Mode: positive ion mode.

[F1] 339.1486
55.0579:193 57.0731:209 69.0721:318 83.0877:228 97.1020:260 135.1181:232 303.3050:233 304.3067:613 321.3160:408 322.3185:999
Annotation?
Fragments with one fitting formula: 135.1181 C10H15+, 97.1020 C7H13+. RT 4.6 min.

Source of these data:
Species: Mus musculus
Health: diabetic
Genotype: db/db diabetic
Material: Sciatic Nerve
Method: positive ion mode
Data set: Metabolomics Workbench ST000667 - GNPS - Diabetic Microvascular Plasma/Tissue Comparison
